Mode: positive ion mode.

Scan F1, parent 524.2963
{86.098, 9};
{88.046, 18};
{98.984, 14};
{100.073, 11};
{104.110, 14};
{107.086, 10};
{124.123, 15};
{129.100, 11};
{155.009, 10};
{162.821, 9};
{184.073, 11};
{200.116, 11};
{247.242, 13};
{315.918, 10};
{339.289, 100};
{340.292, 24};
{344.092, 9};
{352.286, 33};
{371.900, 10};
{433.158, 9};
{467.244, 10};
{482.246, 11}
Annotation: Likely formula C24H46NO9P ([M+H]+, ion C24H47NO9P+). Likely class: Glycerophospholipids. (p = 0.74). RT 6.8 min.
Annotated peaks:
  m/z 352.286 C21H38NO3+
  m/z 339.289 C21H39O3+
  m/z 247.242 C18H31+
  m/z 184.073 C5H15NO4P+
  m/z 107.086 C8H11+
  m/z 98.984 H4O4P+

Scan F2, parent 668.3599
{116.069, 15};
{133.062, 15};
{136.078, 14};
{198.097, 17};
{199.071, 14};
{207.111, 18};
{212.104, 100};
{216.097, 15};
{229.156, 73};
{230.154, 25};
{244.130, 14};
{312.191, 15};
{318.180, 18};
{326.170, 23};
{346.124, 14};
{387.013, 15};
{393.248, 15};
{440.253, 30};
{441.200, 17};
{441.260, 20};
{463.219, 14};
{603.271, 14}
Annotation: Likely formula C30H49N7O10 ([M+H]+, ion C30H50N7O10+). Likely class: Peptidomimetics. A better scan would help confirm this. (p = 0.83). RT 3.6 min.
Annotated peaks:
  m/z 441.200 C19H29N4O8+
  m/z 230.154 C15H20NO+
  m/z 229.156 C11H21N2O3+
  m/z 216.097 C8H14N3O4+
  m/z 212.104 C9H14N3O3+
  m/z 198.097 C6H16NO6+
  m/z 133.062 C4H9N2O3+

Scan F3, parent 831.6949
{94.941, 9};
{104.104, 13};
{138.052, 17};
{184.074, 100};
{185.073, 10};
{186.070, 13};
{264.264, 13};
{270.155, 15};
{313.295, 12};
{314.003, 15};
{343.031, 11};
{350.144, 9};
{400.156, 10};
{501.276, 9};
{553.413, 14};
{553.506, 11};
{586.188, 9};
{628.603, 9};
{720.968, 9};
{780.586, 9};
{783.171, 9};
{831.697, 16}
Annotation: Probably SM 42:0;O4, C47H97N2O8P, as [M+H-H2O]+. (p = 0.74). RT 7.2 min.

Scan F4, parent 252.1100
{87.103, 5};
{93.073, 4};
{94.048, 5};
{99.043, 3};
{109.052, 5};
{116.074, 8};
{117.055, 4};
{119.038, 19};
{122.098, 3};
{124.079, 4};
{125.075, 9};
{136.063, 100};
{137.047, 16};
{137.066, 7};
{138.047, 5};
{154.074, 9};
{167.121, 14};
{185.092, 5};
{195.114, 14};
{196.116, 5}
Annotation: Tentatively Deoxyadenosine, Nc1ncnc2c1ncn2C1CC(O)C(CO)O1 or a related isomer (C10H13N5O3, [M+H]+). (p = 0.65). RT 0.3 min.
Annotated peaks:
  m/z 185.092 C8H13N2O3+ (C2HN3 lost)
  m/z 117.055 C5H9O3+
  m/z 109.052 C4H5N4+
Possible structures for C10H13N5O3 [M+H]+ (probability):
  Deoxyadenosine, Nc1ncnc2c1ncn2C1CC(O)C(CO)O1: 0.39
  5'-deoxyadenosine, CC1OC(n2cnc3c(N)ncnc32)C(O)C1O: 0.06
  cordycepin, Nc1ncnc2c1ncn2C1OC(CO)CC1O: 0.05
  other: 0.50

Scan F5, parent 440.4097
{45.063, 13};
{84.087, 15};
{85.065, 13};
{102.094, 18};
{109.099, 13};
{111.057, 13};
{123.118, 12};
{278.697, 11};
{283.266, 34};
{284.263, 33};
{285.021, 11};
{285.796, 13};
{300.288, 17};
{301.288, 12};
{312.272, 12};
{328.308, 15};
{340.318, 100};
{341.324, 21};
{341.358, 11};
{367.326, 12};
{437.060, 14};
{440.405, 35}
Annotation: Tentative composition C27H54NO3+. Some main peaks are unassigned, so the spectrum may be mixed. RT 7.7 min.

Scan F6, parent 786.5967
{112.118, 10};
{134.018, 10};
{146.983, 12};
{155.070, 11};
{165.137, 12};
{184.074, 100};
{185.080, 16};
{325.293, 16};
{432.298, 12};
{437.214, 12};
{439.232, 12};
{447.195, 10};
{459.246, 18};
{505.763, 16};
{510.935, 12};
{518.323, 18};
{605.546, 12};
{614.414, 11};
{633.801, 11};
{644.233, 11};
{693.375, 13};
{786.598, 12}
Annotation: The ion is C44H85NO8P+. A better scan would help confirm this. RT 6.7 min.

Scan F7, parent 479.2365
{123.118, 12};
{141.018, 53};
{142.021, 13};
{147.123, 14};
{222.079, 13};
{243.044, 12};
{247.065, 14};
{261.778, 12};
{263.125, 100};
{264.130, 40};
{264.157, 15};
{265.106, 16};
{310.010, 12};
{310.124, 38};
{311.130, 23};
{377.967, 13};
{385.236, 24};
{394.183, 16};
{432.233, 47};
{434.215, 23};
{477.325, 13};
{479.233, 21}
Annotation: Likely formula C22H36N2O8 ([M+Na]+, ion C22H36N2NaO8+). A better scan would help confirm this. (p = 0.86). RT 7.7 min.
Annotated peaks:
  m/z 479.233 C22H36N2NaO8+ (precursor)
  m/z 434.215 C21H33NNaO7+ (CH3NO lost)
  m/z 385.236 C19H33N2O6+ (C3H3NaO2 lost)
  m/z 311.130 C19H19O4+
  m/z 310.124 C13H21NNaO6+
  m/z 141.018 C6H5O4+
  m/z 123.118 C9H15+

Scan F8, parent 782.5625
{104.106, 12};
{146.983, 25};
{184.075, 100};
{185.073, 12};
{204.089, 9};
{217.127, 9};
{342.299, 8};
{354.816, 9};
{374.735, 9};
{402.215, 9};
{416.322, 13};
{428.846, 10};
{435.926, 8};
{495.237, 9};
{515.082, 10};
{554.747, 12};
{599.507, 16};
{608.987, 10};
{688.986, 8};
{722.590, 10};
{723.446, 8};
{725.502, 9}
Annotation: Probably PC 36:4, C44H80NO8P, as [M+H]+. A better scan would help confirm this. (p = 0.74). RT 7.6 min.
Annotated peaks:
  m/z 342.299 C20H40NO3+
  m/z 146.983 C4H4O4P+
  m/z 104.106 C5H14NO+

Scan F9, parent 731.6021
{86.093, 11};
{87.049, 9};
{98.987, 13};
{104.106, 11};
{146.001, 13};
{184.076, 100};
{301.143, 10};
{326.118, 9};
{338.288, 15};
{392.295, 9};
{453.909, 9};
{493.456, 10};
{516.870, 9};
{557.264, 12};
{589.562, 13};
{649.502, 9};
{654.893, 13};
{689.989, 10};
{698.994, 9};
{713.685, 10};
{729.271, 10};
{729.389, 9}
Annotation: The ion is C41H84N2O6P+. A better scan would help confirm this. (p = 0.95). RT 7.6 min.
Annotated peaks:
  m/z 184.076 C12H10NO+
  m/z 146.001 C4H5NO3P+

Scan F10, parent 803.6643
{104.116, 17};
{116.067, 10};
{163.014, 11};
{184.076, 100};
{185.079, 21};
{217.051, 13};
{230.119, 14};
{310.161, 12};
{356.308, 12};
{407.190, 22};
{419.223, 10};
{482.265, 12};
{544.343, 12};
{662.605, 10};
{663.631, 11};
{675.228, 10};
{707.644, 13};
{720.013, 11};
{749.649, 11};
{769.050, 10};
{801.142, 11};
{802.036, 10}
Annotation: Tentative composition C45H92N2O7P+. (p = 0.66). RT 6.9 min.
Annotated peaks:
  m/z 749.649 C42H90N2O6P+ (C3H2O lost)
  m/z 707.644 C40H88N2O5P+ (C5H4O2 lost)
  m/z 230.119 C14H16NO2+
  m/z 217.051 C12H9O4+
  m/z 184.076 C12H10NO+

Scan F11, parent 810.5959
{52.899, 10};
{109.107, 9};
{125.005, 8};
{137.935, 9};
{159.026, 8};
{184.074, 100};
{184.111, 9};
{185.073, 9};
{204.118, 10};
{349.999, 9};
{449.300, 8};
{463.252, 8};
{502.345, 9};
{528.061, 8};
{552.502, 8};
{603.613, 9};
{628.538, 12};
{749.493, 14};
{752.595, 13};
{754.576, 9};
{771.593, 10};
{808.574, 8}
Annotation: Probably PC 38:4, C46H84NO8P, as [M+H]+. (p = 0.74). RT 7.6 min.
Annotated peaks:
  m/z 771.593 C44H84O8P+ (C2HN lost)
  m/z 754.576 C43H81NO7P+ (C3H4O lost)
  m/z 752.595 C44H83NO6P+ (C2H2O2 lost)
  m/z 628.538 C37H75NO4P+
  m/z 552.502 C34H66NO4+
  m/z 449.300 C23H46O6P+
  m/z 184.074 C5H15NO4P+

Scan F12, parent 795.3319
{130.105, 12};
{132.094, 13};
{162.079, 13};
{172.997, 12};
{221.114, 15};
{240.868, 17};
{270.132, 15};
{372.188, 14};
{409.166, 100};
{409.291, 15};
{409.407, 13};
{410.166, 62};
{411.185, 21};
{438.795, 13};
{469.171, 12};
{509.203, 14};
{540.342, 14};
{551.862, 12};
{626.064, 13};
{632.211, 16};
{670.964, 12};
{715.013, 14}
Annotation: Tentative composition C44H52NaO12+. This ion alone may not settle the call. (p = 0.65). RT 5.4 min.
Annotated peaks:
  m/z 221.114 C11H18NaO3+

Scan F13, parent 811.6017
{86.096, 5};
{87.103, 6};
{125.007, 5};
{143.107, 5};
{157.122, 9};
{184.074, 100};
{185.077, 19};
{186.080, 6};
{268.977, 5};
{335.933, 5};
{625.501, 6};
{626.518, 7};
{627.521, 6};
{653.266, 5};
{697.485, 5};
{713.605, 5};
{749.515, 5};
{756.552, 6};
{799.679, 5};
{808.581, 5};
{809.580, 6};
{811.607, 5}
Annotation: A weak lead: PC 38:4, C46H84NO8P, [M+H]+. The selected precursor is its M+1 isotope peak. (p = 0.53). RT 8.0 min.

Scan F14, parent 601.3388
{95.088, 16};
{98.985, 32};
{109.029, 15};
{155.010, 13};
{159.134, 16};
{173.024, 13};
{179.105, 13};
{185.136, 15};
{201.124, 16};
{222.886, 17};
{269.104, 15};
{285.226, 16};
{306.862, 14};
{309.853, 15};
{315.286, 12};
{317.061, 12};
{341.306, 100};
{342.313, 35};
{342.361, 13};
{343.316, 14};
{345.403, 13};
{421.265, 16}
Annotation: A weak lead: LPI 18:0, C27H53O12P, [M+H]+. RT 7.1 min.

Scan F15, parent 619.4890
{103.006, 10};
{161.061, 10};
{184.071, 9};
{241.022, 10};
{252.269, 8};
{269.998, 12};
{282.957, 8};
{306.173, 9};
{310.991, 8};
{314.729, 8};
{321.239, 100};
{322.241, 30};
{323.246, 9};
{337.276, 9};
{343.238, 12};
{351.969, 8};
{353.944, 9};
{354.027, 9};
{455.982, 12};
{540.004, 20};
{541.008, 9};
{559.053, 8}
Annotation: Tentative composition C36H68NaO6+. A better scan would help confirm this. (p = 0.79). RT 7.8 min.
Annotated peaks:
  m/z 337.276 C21H37O3+
  m/z 321.239 C18H34NaO3+
  m/z 161.061 C10H9O2+

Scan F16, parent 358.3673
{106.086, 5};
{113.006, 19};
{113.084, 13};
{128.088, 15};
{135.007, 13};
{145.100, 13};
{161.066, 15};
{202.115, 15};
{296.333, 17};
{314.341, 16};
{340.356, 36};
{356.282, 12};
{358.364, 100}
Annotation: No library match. No formula scored well. Neutral losses: H2O to 340.356. Fragments with one fitting formula: 106.086 C4H12NO2+. RT 7.7 min.

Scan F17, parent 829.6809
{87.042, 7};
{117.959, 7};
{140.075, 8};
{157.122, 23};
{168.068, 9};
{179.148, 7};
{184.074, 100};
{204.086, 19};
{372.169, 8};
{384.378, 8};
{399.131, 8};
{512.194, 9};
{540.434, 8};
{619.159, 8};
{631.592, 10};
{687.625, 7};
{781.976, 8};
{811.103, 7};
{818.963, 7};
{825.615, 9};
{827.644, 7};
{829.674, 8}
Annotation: Tentative composition C47H94N2O7P+. (p = 0.57). RT 7.9 min.
Annotated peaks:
  m/z 829.674 C47H94N2O7P+ (precursor)
  m/z 157.122 C9H17O2+

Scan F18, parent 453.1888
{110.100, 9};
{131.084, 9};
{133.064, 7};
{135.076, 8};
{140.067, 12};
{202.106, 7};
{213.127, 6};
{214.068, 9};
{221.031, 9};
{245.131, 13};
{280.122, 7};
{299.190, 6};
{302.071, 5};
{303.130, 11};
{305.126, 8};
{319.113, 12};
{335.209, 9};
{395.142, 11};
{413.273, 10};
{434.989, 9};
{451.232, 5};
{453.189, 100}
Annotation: Tentative composition C24H30NaO7+. A better scan would help confirm this. RT 5.8 min.

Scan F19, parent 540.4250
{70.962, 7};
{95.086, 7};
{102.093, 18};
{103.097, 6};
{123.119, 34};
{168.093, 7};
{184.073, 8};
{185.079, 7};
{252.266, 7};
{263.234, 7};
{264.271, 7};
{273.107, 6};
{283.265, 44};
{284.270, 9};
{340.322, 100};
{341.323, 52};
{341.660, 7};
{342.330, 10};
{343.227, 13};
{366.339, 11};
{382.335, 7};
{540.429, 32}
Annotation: Tentative composition C31H58NO6+. (p = 0.61). RT 7.8 min.
Annotated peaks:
  m/z 540.429 C31H58NO6+ (precursor)
  m/z 382.335 C23H44NO3+
  m/z 366.339 C23H44NO2+
  m/z 340.322 C21H42NO2+
  m/z 283.265 C18H35O2+
  m/z 264.271 C18H34N+
  m/z 95.086 C7H11+

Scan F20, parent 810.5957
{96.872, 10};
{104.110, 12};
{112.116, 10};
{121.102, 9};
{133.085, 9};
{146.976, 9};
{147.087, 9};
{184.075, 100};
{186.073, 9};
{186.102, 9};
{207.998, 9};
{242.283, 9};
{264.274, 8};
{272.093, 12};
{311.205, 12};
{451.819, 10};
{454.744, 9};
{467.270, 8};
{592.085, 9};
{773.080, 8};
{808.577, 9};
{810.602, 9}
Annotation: A weak lead: PC 38:4, C46H84NO8P, [M+H]+. (p = 0.57). RT 7.3 min.
Annotated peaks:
  m/z 810.602 C46H85NO8P+ (precursor)
  m/z 272.093 C15H14NO4+
  m/z 242.283 C16H36N+
  m/z 184.075 C12H10NO+
  m/z 121.102 C9H13+

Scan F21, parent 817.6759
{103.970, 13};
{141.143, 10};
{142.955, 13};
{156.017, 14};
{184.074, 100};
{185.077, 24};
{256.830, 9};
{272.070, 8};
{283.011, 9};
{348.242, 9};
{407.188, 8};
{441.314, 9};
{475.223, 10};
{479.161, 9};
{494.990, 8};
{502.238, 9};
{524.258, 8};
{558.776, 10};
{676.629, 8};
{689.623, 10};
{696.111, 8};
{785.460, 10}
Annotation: A weak lead: PC O-38:2, C46H90NO7P, [M+NH4]+. A better scan would help confirm this. (p = 0.69). RT 6.9 min.

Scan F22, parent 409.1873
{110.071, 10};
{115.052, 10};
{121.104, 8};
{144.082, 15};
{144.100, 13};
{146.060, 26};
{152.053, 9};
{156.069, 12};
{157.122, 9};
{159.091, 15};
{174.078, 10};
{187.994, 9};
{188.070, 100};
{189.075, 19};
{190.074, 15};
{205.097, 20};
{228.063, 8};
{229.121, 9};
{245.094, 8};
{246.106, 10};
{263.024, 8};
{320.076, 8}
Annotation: Likely formula C22H24N4O4 ([M+H]+, ion C22H25N4O4+). (p = 0.88). RT 1.1 min.
Annotated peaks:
  m/z 245.094 C13H13N2O3+
  m/z 229.121 C15H17O2+
  m/z 205.097 C11H13N2O2+
  m/z 188.070 C11H10NO2+
  m/z 159.091 C10H11N2+
  m/z 157.122 C9H17O2+
  m/z 146.060 C9H8NO+
  m/z 144.082 C10H10N+
  m/z 110.071 C5H8N3+

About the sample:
Source given for the study: Homo sapiens
Mass spectrometer: maXis
Preparation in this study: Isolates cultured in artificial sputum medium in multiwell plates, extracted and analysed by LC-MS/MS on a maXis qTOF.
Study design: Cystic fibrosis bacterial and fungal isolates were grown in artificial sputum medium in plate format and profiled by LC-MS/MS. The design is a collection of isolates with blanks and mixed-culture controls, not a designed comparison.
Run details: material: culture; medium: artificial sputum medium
Data set: CF Strains ASM Media
Accession: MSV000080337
